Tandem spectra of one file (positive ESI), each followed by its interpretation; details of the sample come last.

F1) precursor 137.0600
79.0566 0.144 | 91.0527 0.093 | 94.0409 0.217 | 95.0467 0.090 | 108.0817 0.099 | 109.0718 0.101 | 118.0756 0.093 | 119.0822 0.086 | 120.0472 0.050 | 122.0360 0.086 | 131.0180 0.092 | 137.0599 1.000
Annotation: Ion C8H9O2+, likely [M+H]+ of C8H8O2; structure open. Elutes at 2.2 min.

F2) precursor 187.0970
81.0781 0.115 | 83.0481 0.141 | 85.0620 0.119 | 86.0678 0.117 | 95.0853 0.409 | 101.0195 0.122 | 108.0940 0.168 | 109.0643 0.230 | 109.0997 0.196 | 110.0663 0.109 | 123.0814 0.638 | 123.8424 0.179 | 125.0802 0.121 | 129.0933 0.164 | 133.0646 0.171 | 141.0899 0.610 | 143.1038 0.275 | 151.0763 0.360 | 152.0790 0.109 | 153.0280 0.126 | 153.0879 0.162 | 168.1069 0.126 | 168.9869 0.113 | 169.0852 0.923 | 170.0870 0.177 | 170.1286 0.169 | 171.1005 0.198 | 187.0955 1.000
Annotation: Ion C9H15O4+, likely [M+H]+ of C9H14O4; structure open. Elutes at 2.2 min.

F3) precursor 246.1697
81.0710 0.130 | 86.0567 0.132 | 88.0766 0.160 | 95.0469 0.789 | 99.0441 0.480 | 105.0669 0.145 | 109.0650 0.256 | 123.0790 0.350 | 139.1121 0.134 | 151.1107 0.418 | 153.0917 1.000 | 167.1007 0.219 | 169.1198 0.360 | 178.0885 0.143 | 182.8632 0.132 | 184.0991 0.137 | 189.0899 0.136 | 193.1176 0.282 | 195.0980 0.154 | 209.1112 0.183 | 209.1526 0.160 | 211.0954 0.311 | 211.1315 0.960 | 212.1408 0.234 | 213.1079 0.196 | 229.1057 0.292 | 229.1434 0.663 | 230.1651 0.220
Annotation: Ion formula probably C12H24NO4+. Elutes at 2.2 min.

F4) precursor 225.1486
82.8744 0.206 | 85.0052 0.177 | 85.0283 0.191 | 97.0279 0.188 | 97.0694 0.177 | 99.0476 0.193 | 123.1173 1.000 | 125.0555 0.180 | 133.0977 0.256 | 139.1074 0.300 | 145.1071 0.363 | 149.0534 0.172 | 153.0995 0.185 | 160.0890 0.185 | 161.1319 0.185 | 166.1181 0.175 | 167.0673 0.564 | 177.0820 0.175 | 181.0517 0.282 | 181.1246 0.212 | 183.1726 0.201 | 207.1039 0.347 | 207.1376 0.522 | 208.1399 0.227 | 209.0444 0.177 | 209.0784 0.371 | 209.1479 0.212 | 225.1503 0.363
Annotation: Composition C13H21O3+; not identified further. Much of the strong signal is not assigned to this ion. Elutes at 2.2 min.

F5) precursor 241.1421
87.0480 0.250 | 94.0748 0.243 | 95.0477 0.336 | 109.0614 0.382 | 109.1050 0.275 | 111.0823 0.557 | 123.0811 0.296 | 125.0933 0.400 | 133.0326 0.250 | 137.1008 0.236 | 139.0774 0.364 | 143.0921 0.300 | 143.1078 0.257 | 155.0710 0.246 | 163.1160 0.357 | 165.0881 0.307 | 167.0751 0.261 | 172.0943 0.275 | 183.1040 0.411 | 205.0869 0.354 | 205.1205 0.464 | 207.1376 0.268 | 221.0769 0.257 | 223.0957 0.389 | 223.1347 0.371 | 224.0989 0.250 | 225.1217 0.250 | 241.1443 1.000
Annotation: Ion formula probably C13H21O4+. A better scan would help confirm this. Much of the strong signal is not assigned to this ion. Elutes at 2.2 min.

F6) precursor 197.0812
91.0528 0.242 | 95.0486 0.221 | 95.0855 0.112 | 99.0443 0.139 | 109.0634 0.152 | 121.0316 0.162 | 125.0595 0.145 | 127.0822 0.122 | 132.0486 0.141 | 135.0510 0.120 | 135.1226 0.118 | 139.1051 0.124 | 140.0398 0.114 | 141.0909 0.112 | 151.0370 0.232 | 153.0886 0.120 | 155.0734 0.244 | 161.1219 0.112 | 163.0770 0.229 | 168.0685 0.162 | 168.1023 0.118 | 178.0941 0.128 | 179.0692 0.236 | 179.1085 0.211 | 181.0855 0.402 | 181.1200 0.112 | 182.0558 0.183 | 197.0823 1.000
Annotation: Losses from the precursor: H2O to 179.0692. Small ions: 95.0855 C7H11+. Elutes at 2.3 min.

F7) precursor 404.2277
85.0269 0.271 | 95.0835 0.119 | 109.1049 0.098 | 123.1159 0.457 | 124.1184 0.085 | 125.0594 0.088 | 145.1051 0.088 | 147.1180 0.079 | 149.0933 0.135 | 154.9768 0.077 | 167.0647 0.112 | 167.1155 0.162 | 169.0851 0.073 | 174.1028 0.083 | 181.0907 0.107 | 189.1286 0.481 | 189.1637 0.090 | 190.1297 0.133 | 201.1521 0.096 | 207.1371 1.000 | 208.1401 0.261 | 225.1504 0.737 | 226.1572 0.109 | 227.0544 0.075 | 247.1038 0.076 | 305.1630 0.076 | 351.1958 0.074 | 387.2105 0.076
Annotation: Ion formula probably C19H34NO8+. Estimated probability 0.54. Elutes at 2.4 min.
Peaks:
- 123.1159: C9H15+
- 125.0594: C7H9O2+
- 169.0851: C9H13O3+
- 189.1286: C13H17O+
- 189.1637: C14H21+
- 207.1371: C13H19O2+ (loss of C6H15NO6)
- 225.1504: C16H19N+•

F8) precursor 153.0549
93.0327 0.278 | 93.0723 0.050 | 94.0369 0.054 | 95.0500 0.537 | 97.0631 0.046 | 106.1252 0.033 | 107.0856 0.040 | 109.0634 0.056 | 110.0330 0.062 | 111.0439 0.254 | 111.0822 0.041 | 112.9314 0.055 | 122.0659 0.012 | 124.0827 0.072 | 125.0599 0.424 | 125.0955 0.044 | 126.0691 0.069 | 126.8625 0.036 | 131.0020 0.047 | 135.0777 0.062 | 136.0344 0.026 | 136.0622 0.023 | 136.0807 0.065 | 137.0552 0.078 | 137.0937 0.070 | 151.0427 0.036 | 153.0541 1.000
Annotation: Ion C8H9O3+, likely [M+H]+ of C8H8O3; structure open. A better scan would help confirm this. Estimated probability 0.78. Elutes at 2.4 min.
Peaks:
- 93.0327: C6H5O+ (loss of C2H4O2)
- 95.0500: C6H7O+ (loss of C2H2O2)
- 111.0439: C6H7O2+ (loss of C2H2O)
- 125.0599: C7H9O2+ (loss of CO)
- 153.0541: precursor
Ranked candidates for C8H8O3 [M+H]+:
- 5-methoxy-4-oxocyclohexa-1,5-diene-1-carbaldehyde, COC1=CC(C=O)=CCC1=O: 12%
- Vanillin, COc1cc(C=O)ccc1O: 4%
- other: 84%

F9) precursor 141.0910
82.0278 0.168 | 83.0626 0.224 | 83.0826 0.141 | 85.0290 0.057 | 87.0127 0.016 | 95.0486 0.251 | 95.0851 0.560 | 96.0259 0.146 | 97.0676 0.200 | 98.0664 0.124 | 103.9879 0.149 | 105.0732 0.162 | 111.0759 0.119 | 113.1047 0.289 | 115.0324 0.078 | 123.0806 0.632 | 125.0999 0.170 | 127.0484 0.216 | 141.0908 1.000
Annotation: Composition C8H13O2+; not identified further. Elutes at 2.4 min.

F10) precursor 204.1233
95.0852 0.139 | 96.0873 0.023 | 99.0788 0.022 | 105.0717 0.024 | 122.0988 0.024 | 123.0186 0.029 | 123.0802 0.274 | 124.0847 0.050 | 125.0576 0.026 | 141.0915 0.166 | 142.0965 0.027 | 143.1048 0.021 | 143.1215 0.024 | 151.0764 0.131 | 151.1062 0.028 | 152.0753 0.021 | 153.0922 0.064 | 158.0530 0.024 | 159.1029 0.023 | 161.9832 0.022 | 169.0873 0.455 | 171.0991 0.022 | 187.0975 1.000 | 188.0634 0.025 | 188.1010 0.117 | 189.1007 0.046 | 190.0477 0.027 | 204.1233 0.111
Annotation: Ion C9H18NO4+, likely [M+NH4]+ of C9H14O4; structure open. A better scan would help confirm this. Estimated probability 0.91. Elutes at 2.4 min.
Peaks:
- 95.0852: C7H11+ (loss of C2H7NO4)
- 123.0802: C8H11O+ (loss of CH7NO3)
- 141.0915: C8H13O2+ (loss of CH5NO2)
- 187.0975: C9H15O4+ (loss of NH3)
- 204.1233: precursor
Ranked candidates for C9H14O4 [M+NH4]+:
- 5-(2-Methylpropyl)tetrahydro-2-oxo-3-furancarboxylic acid, CC(C)CC1CC(C(=O)O)C(=O)O1: 11%
- 5-Butyltetrahydro-2-oxo-3-furancarboxylic acid, CCCCC1CC(C(=O)O)C(=O)O1: 4%
- 3-(Carboxymethyl)-2,2-dimethylcyclobutanecarboxylic acid, CC1(C)C(CC(=O)O)CC1C(=O)O: 3%
- 4-butyl-5-oxooxolane-2-carboxylic acid, CCCCC1CC(C(=O)O)OC1=O: 3%
- other: 79%

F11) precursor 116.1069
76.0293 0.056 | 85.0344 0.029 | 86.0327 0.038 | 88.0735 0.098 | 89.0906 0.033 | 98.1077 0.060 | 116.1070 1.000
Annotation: Ion formula probably C6H14NO+. Elutes at 2.4 min.

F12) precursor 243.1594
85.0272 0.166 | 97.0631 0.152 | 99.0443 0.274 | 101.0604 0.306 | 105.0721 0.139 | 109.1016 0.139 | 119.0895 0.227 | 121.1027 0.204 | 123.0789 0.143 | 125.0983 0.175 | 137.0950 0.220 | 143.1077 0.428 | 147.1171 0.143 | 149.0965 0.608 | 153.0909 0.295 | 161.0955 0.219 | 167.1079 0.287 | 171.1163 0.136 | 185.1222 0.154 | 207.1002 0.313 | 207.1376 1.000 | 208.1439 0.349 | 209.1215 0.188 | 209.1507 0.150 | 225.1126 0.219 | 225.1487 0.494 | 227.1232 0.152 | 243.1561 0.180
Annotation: Composition C13H23O4+; not identified further. A better scan would help confirm this. Elutes at 2.5 min.

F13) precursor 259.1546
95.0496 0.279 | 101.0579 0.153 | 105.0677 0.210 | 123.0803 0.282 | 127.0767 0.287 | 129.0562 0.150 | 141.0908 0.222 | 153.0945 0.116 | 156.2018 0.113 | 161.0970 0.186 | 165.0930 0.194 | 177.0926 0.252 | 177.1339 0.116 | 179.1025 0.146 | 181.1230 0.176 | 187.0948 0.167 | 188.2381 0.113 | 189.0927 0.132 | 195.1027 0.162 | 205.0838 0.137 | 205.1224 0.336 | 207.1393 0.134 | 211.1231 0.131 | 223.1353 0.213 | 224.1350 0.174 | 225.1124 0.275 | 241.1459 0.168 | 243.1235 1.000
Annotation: Ion formula probably C13H23O5+. Elutes at 2.5 min.

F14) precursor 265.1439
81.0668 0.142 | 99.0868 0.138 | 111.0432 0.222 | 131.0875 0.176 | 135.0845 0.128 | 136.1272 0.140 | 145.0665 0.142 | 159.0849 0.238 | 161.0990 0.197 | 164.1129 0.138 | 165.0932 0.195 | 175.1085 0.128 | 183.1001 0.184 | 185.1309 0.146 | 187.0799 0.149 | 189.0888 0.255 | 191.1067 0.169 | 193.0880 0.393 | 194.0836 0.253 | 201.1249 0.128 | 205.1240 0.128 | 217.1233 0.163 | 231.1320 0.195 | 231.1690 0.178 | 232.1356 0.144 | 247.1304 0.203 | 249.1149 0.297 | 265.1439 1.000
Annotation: Composition C15H21O4+; not identified further. A better scan would help confirm this. Much of the strong signal is not assigned to this ion. Elutes at 2.5 min.

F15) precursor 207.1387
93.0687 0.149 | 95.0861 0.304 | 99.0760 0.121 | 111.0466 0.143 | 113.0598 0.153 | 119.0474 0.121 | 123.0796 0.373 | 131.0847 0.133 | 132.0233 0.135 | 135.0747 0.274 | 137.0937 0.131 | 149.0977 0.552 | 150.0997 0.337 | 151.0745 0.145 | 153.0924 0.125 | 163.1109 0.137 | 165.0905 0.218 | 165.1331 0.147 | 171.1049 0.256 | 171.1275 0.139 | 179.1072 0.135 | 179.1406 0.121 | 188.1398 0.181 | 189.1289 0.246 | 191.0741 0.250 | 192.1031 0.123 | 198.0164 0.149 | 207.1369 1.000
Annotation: Composition C13H19O2+; not identified further. Much of the strong signal is not assigned to this ion. Elutes at 2.5 min.

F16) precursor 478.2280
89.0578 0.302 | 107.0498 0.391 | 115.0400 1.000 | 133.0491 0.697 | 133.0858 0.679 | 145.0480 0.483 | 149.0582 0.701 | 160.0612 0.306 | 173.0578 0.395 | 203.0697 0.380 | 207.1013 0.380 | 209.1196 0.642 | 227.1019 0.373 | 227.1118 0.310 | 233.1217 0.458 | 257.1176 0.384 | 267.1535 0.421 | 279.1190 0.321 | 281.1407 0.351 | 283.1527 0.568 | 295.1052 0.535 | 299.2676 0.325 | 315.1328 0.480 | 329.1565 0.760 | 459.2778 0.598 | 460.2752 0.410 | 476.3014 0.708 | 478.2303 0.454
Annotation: Composition C21H36NO11+; not identified further. A better scan would help confirm this. Elutes at 2.5 min.

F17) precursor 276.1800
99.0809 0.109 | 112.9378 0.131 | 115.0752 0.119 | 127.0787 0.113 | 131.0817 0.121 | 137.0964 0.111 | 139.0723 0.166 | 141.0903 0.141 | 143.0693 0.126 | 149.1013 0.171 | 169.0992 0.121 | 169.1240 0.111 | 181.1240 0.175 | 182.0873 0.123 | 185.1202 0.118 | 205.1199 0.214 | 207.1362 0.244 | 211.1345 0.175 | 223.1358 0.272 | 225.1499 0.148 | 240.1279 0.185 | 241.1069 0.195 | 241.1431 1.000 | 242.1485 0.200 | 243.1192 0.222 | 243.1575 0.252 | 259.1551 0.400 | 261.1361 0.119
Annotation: Ion formula probably C13H26NO5+. A better scan would help confirm this. Elutes at 2.5 min.

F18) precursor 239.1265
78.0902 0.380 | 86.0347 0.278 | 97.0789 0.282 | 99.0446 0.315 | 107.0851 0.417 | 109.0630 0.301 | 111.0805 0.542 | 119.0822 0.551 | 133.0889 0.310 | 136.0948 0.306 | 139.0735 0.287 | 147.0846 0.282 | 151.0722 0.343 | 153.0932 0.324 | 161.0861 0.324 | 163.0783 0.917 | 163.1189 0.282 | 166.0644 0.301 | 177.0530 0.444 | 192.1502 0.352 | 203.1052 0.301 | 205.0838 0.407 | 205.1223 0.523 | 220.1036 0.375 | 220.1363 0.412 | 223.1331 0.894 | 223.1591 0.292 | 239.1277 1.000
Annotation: Composition C13H19O4+; not identified further. A better scan would help confirm this. Much of the strong signal is not assigned to this ion. Elutes at 2.6 min.

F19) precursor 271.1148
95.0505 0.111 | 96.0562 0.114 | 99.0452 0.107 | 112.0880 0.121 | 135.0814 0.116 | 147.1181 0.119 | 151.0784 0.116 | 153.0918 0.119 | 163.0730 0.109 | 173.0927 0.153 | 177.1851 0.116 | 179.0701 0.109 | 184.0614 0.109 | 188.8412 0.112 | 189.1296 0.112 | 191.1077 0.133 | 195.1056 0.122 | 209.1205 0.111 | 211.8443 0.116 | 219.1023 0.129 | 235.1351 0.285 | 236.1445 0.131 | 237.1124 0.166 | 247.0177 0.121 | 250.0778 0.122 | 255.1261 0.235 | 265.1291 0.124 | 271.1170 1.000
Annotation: Ion formula probably C11H20NaO6+. Another ion of the same compound would help confirm this. Much of the strong signal is not assigned to this ion. Elutes at 2.6 min.

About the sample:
Organism or sample type: Homo sapiens
Mass spectrometer: maXis
Preparation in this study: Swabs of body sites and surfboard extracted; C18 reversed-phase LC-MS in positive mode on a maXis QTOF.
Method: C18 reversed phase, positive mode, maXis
Material: skin swab: Eye
Study: Surferbiome Ireland
Tags: surfer, american gut
Repository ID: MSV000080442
